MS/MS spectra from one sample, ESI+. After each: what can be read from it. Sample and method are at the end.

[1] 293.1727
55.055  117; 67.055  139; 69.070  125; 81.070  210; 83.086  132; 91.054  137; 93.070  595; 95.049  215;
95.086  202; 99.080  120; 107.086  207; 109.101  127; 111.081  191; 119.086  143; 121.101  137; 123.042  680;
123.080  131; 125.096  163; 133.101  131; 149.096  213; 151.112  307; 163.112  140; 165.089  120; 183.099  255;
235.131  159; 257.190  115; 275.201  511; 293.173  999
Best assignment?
Best ion formula, uncertain: C15H26NaO4+. The call may need more than this one scan. Confidence 0.60. Elutes at 4.3 min.
Fragment ions: 55.055 C4H7+; 67.055 C5H7+; 69.070 C5H9+; 81.070 C6H9+; 83.086 C6H11+; 91.054 C7H7+; 93.070 C7H9+; 95.049 C6H7O+ loss of C9H19NaO3; 95.086 C7H11+ loss of C8H15NaO4; 99.080 C6H11O+ loss of C9H15NaO3; 107.086 C8H11+ loss of C7H15NaO4; 109.101 C8H13+ loss of C7H13NaO4; 111.081 C7H11O+ loss of C8H15NaO3; 119.086 C9H11+ loss of C6H15NaO4; 121.101 C9H13+ loss of C6H13NaO4; 123.042 C5H8NaO2+ loss of C10H18O2; 123.080 C8H11O+ loss of C7H15NaO3; 125.096 C8H13O+ loss of C7H13NaO3; 133.101 C10H13+ loss of C5H13NaO4; 149.096 C10H13O+ loss of C5H13NaO3; 151.112 C10H15O+ loss of C5H11NaO3; 163.112 C11H15O+ loss of C4H11NaO3; 165.089 C8H14NaO2+ loss of C7H12O2; 183.099 C8H16NaO3+ loss of C7H10O; 235.131 C12H20NaO3+ loss of C3H6O; 293.173 precursor

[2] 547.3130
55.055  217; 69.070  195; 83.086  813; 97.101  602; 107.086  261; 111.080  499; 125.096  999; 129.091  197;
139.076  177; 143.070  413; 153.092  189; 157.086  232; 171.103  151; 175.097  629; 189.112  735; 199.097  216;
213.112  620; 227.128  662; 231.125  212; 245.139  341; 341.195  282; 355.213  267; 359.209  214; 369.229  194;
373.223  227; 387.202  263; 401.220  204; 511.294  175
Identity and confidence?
Best ion formula, uncertain: C27H47O11+. Elutes at 4.3 min.
Fragment ions: 55.055 C4H7+; 69.070 C5H9+; 83.086 C6H11+; 97.101 C7H13+; 107.086 C8H11+; 111.080 C7H11O+; 125.096 C8H13O+; 129.091 C7H13O2+; 139.076 C8H11O2+; 143.070 C7H11O3+; 153.092 C9H13O2+; 157.086 C8H13O3+; 171.103 C9H15O3+; 175.097 C8H15O4+; 189.112 C9H17O4+; 199.097 C10H15O4+; 213.112 C11H17O4+; 227.128 C12H19O4+; 245.139 C12H21O5+; 355.213 C19H31O6+ loss of C8H16O5; 369.229 C20H33O6+ loss of C7H14O5; 373.223 C19H33O7+ loss of C8H14O4; 387.202 C19H31O8+ loss of C8H16O3

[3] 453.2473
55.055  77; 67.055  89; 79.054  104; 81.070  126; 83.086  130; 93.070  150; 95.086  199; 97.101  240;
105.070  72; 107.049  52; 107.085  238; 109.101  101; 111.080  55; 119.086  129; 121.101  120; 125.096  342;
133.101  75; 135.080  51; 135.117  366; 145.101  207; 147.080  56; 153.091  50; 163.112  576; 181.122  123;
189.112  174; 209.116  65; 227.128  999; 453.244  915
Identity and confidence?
Possibly a dimer of the ion at 227.128. By mass alone: 163.112 C11H15O+, 145.101 C11H13+, 135.117 C10H15+, 125.096 C8H13O+, 121.101 C9H13+, 119.086 C9H11+, 111.080 C7H11O+, 109.101 C8H13+, 107.085 C8H11+, 107.049 C7H7O+, 105.070 C8H9+, 97.101 C7H13+, 95.086 C7H11+, 93.070 C7H9+, 83.086 C6H11+, 81.070 C6H9+, 79.054 C6H7+, 67.055 C5H7+, 55.055 C4H7+. Formula candidates: C24H37O8+ 0.34. Elutes at 4.3 min.

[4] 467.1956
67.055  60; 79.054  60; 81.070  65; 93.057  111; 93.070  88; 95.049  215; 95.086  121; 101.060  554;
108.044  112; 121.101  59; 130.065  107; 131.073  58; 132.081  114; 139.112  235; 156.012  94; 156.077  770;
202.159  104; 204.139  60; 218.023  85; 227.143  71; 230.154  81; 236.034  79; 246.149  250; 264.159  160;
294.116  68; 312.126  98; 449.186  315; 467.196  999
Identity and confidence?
Neutral losses: H2O to 449.186. Formula candidates: C22H24FN8O3+ 0.56; C21H31N4O6S+ 0.37. Top candidate: [M+H]+ of C22H23FN8O3. If C22H24FN8O3+: main product ions: 449.186 C22H22FN8O2+, 312.126 C16H15FN5O+, 294.116 C16H13FN5+, 230.154 C15H20NO+, 227.143 C16H19O+, 204.139 C13H18NO+, 202.159 C14H20N+, 156.077 C6H10N3O2+, 139.112 C9H15O+, 132.081 C9H10N+, 131.073 C4H8FN4+, 130.065 C9H8N+, 121.101 C9H13+, 108.044 C6H6NO+, 101.060 C5H9O2+, 95.086 C7H11+, 95.049 C6H7O+, 93.070 C7H9+, 81.070 C6H9+, 79.054 C6H7+, 67.055 C5H7+. Elutes at 4.3 min.

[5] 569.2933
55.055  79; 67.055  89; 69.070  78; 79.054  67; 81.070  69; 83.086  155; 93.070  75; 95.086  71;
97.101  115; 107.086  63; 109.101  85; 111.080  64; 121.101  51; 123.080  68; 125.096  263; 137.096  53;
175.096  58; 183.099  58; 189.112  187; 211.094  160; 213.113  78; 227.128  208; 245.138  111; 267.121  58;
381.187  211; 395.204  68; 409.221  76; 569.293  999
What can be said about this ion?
Best ion formula, uncertain: C27H46NaO11+. Confidence 0.64. Elutes at 4.4 min.
Fragment ions: 55.055 C4H7+; 67.055 C5H7+; 69.070 C5H9+; 79.054 C6H7+; 81.070 C6H9+; 83.086 C6H11+; 93.070 C7H9+; 95.086 C7H11+; 97.101 C7H13+; 107.086 C8H11+; 109.101 C8H13+; 111.080 C7H11O+; 121.101 C9H13+; 123.080 C8H11O+; 125.096 C8H13O+; 137.096 C9H13O+; 175.096 C8H15O4+; 183.099 C8H16NaO3+; 189.112 C9H17O4+; 211.094 C9H16NaO4+; 213.113 C11H17O4+; 227.128 C12H19O4+; 245.138 C12H21O5+; 267.121 C12H20NaO5+; 381.187 C18H30NaO7+ loss of C9H16O4; 395.204 C19H32NaO7+ loss of C8H14O4; 569.293 precursor

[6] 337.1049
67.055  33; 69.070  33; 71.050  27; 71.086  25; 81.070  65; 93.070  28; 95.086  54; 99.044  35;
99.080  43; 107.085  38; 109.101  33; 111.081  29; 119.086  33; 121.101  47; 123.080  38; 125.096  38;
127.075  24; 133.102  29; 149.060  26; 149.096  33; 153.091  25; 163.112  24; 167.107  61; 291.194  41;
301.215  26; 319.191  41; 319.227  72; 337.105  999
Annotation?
Best ion formula, uncertain: C18H18NaO5+. This scan alone may not settle the call. Confidence 0.72. Elutes at 4.4 min.
Fragment ions: 67.055 C5H7+; 69.070 C5H9+; 71.050 C4H7O+; 71.086 C5H11+; 81.070 C6H9+; 93.070 C7H9+; 95.086 C7H11+; 99.044 C5H7O2+; 99.080 C6H11O+; 107.085 C8H11+; 109.101 C8H13+; 111.081 C7H11O+; 119.086 C9H11+; 121.101 C9H13+; 123.080 C8H11O+; 125.096 C8H13O+; 127.075 C7H11O2+; 133.102 C10H13+; 149.060 C9H9O2+ loss of C9H9NaO3; 149.096 C10H13O+ loss of C8H5NaO4; 153.091 C9H13O2+ loss of C9H5NaO3; 163.112 C11H15O+ loss of C7H3NaO4; 167.107 C10H15O2+ loss of C8H3NaO3; 337.105 precursor

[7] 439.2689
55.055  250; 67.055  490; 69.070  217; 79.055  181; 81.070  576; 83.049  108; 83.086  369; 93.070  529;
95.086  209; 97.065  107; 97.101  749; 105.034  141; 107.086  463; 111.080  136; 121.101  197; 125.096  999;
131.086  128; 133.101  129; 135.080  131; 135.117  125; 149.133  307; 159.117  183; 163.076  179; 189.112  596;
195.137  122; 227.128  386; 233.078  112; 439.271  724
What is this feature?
Best ion formula, uncertain: C24H39O7+. Confidence 0.74. Elutes at 4.4 min.
Fragment ions: 55.055 C4H7+; 67.055 C5H7+; 69.070 C5H9+; 79.055 C6H7+; 81.070 C6H9+; 83.049 C5H7O+; 83.086 C6H11+; 93.070 C7H9+; 95.086 C7H11+; 97.065 C6H9O+; 97.101 C7H13+; 105.034 C7H5O+; 107.086 C8H11+; 111.080 C7H11O+; 121.101 C9H13+; 125.096 C8H13O+; 131.086 C10H11+; 133.101 C10H13+; 135.080 C9H11O+; 135.117 C10H15+; 149.133 C11H17+; 159.117 C12H15+; 163.076 C10H11O2+; 189.112 C9H17O4+; 227.128 C12H19O4+; 439.271 precursor

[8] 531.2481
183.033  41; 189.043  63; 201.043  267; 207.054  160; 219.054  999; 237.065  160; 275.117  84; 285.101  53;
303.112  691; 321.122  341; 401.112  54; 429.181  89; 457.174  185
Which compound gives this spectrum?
Formula candidates: C23H39N4O8S+ 0.16. Elutes at 4.4 min.

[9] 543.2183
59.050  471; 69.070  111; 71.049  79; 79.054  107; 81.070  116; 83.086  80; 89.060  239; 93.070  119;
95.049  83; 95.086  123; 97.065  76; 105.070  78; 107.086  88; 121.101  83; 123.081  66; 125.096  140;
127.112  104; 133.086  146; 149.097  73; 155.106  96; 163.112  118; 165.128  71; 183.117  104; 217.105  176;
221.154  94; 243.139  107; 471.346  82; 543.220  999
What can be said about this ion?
Best ion formula, uncertain: C27H36NaO10+. This scan alone may not settle the call. Confidence 0.75. Elutes at 4.4 min.
Fragment ions: 59.050 C3H7O+; 69.070 C5H9+; 71.049 C4H7O+; 79.054 C6H7+; 81.070 C6H9+; 83.086 C6H11+; 89.060 C4H9O2+; 93.070 C7H9+; 95.049 C6H7O+; 95.086 C7H11+; 97.065 C6H9O+; 105.070 C8H9+; 107.086 C8H11+; 121.101 C9H13+; 123.081 C8H11O+; 125.096 C8H13O+; 127.112 C8H15O+; 133.086 C6H13O3+; 149.097 C10H13O+; 155.106 C9H15O2+; 163.112 C11H15O+; 165.128 C11H17O+; 183.117 C14H15+; 217.105 C8H18NaO5+; 221.154 C14H21O2+; 243.139 C16H19O2+; 543.220 precursor

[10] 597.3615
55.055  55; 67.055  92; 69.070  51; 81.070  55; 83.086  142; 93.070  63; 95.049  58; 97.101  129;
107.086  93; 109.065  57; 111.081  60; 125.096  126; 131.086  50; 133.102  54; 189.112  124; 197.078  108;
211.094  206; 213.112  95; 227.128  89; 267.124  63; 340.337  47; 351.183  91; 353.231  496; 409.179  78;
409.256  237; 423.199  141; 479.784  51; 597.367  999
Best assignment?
By mass alone: 133.102 C10H13+, 131.086 C10H11+, 125.096 C8H13O+, 111.081 C7H11O+, 109.065 C7H9O+, 107.086 C8H11+, 97.101 C7H13+, 95.049 C6H7O+, 93.070 C7H9+, 83.086 C6H11+, 81.070 C6H9+, 69.070 C5H9+, 67.055 C5H7+, 55.055 C4H7+. Elutes at 4.4 min.

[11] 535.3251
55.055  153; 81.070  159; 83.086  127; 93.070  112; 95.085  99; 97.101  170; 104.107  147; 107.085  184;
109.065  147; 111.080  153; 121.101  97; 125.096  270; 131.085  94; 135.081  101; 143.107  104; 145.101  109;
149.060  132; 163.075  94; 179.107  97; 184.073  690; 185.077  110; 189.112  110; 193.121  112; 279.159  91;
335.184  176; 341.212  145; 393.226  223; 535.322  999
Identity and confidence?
By mass alone: 145.101 C11H13+, 143.107 C8H15O2+, 135.081 C9H11O+, 131.085 C10H11+, 125.096 C8H13O+, 121.101 C9H13+, 111.080 C7H11O+, 109.065 C7H9O+, 107.085 C8H11+, 104.107 C5H14NO+, 97.101 C7H13+, 95.085 C7H11+, 93.070 C7H9+, 83.086 C6H11+, 81.070 C6H9+, 55.055 C4H7+. Elutes at 4.4 min.

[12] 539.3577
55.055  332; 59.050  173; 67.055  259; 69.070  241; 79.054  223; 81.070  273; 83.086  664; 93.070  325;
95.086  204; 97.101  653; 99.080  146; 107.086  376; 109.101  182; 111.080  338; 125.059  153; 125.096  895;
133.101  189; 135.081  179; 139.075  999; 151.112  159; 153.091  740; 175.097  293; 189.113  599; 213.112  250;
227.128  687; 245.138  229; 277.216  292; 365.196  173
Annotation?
Best ion formula, uncertain: C30H51O8+. This scan alone may not settle the call. Confidence 0.86. Elutes at 4.4 min.
Fragment ions: 55.055 C4H7+; 59.050 C3H7O+; 67.055 C5H7+; 69.070 C5H9+; 79.054 C6H7+; 81.070 C6H9+; 83.086 C6H11+; 93.070 C7H9+; 95.086 C7H11+; 97.101 C7H13+; 99.080 C6H11O+; 107.086 C8H11+; 109.101 C8H13+; 111.080 C7H11O+; 125.059 C7H9O2+; 125.096 C8H13O+; 133.101 C10H13+; 135.081 C9H11O+; 139.075 C8H11O2+; 151.112 C10H15O+; 153.091 C9H13O2+; 175.097 C8H15O4+; 189.113 C9H17O4+; 213.112 C11H17O4+; 227.128 C12H19O4+; 245.138 C12H21O5+; 277.216 C18H29O2+; 365.196 C20H29O6+ loss of C10H22O2

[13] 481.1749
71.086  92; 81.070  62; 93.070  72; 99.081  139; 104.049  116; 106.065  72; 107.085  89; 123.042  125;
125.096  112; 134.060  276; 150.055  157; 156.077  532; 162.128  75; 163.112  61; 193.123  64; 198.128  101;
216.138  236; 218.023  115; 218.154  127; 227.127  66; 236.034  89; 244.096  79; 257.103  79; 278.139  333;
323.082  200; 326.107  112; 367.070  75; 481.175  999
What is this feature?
Ion C21H29N4O7S+, likely [M+H]+ of C21H28N4O7S; structure open. Confidence 0.77. Elutes at 4.4 min.
Fragment ions: 71.086 C5H11+; 81.070 C6H9+; 93.070 C7H9+; 99.081 C6H11O+; 104.049 C7H6N+; 106.065 C7H8N+; 107.085 C8H11+; 125.096 C8H13O+; 134.060 C8H8NO+; 150.055 C8H8NO2+; 156.077 C6H10N3O2+; 162.128 C11H16N+; 163.112 C11H15O+; 193.123 C12H17O2+; 198.128 C14H16N+; 216.138 C14H18NO+; 218.154 C14H20NO+; 227.127 C12H19O4+; 257.103 C12H17O6+; 278.139 C15H20NO4+; 323.082 C13H15N4O4S+ loss of C8H14O3; 326.107 C15H20NO5S+ loss of C6H9N3O2; 367.070 C14H15N4O6S+ loss of C7H14O; 481.175 precursor

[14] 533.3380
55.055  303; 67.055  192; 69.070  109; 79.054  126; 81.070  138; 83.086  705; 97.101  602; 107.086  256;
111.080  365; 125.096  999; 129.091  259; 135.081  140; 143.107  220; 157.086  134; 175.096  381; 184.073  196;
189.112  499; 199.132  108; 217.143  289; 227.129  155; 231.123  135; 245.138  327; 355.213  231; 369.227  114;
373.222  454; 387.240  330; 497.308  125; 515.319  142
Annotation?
By mass alone: 157.086 C8H13O3+, 143.107 C8H15O2+, 135.081 C9H11O+, 129.091 C7H13O2+, 125.096 C8H13O+, 111.080 C7H11O+, 107.086 C8H11+, 97.101 C7H13+, 83.086 C6H11+, 81.070 C6H9+, 79.054 C6H7+, 69.070 C5H9+, 67.055 C5H7+, 55.055 C4H7+. Elutes at 4.4 min.

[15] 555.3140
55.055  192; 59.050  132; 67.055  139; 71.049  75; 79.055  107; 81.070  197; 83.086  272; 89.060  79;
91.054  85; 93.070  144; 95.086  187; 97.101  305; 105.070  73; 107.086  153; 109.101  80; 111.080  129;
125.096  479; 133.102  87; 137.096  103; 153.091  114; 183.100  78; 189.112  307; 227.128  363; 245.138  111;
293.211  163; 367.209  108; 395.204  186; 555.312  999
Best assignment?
Best ion formula, uncertain: C27H48NaO10+. Elutes at 4.4 min.
Fragment ions: 55.055 C4H7+; 59.050 C3H7O+; 67.055 C5H7+; 71.049 C4H7O+; 79.055 C6H7+; 81.070 C6H9+; 83.086 C6H11+; 89.060 C4H9O2+; 91.054 C7H7+; 93.070 C7H9+; 95.086 C7H11+; 97.101 C7H13+; 105.070 C8H9+; 107.086 C8H11+; 109.101 C8H13+; 111.080 C7H11O+; 125.096 C8H13O+; 133.102 C10H13+; 137.096 C9H13O+; 153.091 C9H13O2+; 189.112 C9H17O4+; 227.128 C12H19O4+; 293.211 C18H29O3+; 367.209 C18H32NaO6+ loss of C9H16O4; 395.204 C19H32NaO7+ loss of C8H16O3; 555.312 precursor

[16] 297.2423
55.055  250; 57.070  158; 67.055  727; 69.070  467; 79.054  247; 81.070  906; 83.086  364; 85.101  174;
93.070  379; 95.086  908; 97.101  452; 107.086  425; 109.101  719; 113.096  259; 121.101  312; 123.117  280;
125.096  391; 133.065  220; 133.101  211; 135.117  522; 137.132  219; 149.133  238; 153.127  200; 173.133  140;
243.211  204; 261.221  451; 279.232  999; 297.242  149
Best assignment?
A weak lead: FA 18:1;O2, C18H34O4, [M+H-H2O]+. Confidence 0.54. Elutes at 4.4 min.
Fragment ions: 55.055 C4H7+; 57.070 C4H9+; 67.055 C5H7+; 69.070 C5H9+; 79.054 C6H7+; 81.070 C6H9+; 83.086 C6H11+; 85.101 C6H13+; 93.070 C7H9+; 95.086 C7H11+; 97.101 C7H13+; 107.086 C8H11+ loss of C10H22O3; 109.101 C8H13+ loss of C10H20O3; 113.096 C7H13O+ loss of C11H20O2; 121.101 C9H13+ loss of C9H20O3; 123.117 C9H15+ loss of C9H18O3; 125.096 C8H13O+ loss of C10H20O2; 133.065 C9H9O+ loss of C9H24O2; 133.101 C10H13+ loss of C8H20O3; 135.117 C10H15+ loss of C8H18O3; 137.132 C10H17+ loss of C8H16O3; 149.133 C11H17+ loss of C7H16O3; 153.127 C10H17O+ loss of C8H16O2; 243.211 C18H27+ loss of 3 H2O; 261.221 C18H29O+ loss of 2 H2O; 279.232 C18H31O2+ loss of H2O; 297.242 precursor

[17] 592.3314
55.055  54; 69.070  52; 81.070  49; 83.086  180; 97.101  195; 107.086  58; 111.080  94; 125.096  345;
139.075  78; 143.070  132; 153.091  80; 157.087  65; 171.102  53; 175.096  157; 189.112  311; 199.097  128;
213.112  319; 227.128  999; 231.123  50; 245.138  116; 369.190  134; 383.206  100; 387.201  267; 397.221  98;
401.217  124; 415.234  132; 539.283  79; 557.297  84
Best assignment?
Best ion formula, uncertain: C28H50NO12+. Elutes at 4.4 min.
Fragment ions: 55.055 C4H7+; 69.070 C5H9+; 81.070 C6H9+; 83.086 C6H11+; 97.101 C7H13+; 107.086 C8H11+; 111.080 C7H11O+; 125.096 C8H13O+; 139.075 C8H11O2+; 143.070 C7H11O3+; 153.091 C9H13O2+; 157.087 C8H13O3+; 171.102 C9H15O3+; 175.096 C8H15O4+; 189.112 C9H17O4+; 199.097 C10H15O4+; 213.112 C11H17O4+; 227.128 C12H19O4+; 231.123 C11H19O5+; 245.138 C12H21O5+; 369.190 C19H29O7+; 383.206 C20H31O7+; 387.201 C19H31O8+; 401.217 C20H33O8+ loss of C8H17NO4; 415.234 C21H35O8+ loss of C7H15NO4; 557.297 C28H45O11+ loss of H2O + NH3

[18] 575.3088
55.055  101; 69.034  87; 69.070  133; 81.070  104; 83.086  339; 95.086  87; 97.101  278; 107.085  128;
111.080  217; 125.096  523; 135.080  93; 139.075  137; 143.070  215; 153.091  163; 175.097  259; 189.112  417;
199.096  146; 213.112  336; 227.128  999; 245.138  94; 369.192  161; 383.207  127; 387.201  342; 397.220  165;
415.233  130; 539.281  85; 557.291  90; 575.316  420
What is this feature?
Best ion formula, uncertain: C28H47O12+. Elutes at 4.4 min.
Fragment ions: 55.055 C4H7+; 69.034 C4H5O+; 69.070 C5H9+; 81.070 C6H9+; 83.086 C6H11+; 95.086 C7H11+; 97.101 C7H13+; 107.085 C8H11+; 111.080 C7H11O+; 125.096 C8H13O+; 135.080 C9H11O+; 139.075 C8H11O2+; 143.070 C7H11O3+; 153.091 C9H13O2+; 175.097 C8H15O4+; 189.112 C9H17O4+; 199.096 C10H15O4+; 213.112 C11H17O4+; 227.128 C12H19O4+; 245.138 C12H21O5+; 369.192 C19H29O7+; 383.207 C20H31O7+ loss of C8H16O5; 387.201 C19H31O8+ loss of C9H16O4; 415.233 C21H35O8+ loss of C7H12O4

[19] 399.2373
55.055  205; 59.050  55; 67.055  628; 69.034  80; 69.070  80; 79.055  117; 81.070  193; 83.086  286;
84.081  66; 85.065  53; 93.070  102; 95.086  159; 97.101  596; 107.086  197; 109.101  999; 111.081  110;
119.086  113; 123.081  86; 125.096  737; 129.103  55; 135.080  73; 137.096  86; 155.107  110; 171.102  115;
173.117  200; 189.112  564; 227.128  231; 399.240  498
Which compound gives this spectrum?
Ion C21H35O7+, likely [M+H]+ of C21H34O7; structure open. Confidence 0.72. Elutes at 4.4 min.
Fragment ions: 55.055 C4H7+; 59.050 C3H7O+; 67.055 C5H7+; 69.034 C4H5O+; 69.070 C5H9+; 79.055 C6H7+; 81.070 C6H9+; 83.086 C6H11+; 85.065 C5H9O+; 93.070 C7H9+; 95.086 C7H11+; 97.101 C7H13+; 107.086 C8H11+; 109.101 C8H13+; 111.081 C7H11O+; 119.086 C9H11+; 123.081 C8H11O+; 125.096 C8H13O+; 135.080 C9H11O+; 137.096 C9H13O+; 155.107 C9H15O2+; 171.102 C9H15O3+; 173.117 C9H17O3+; 189.112 C9H17O4+; 227.128 C12H19O4+ loss of C9H16O3; 399.240 precursor

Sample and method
Organism: Homo sapiens
Instrument: Q Exactive
Preparation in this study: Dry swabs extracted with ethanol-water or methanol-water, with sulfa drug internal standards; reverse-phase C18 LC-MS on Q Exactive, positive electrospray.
Sample metadata: time: day 5; extract: methanol-water (4:1); material: saliva swab; clinical group: Staphylococcus aureus device infection; treatment: bacteriophage therapy with antibiotics; method: C18 reverse phase, positive ESI, Q Exactive
Dataset: Bacteriophage
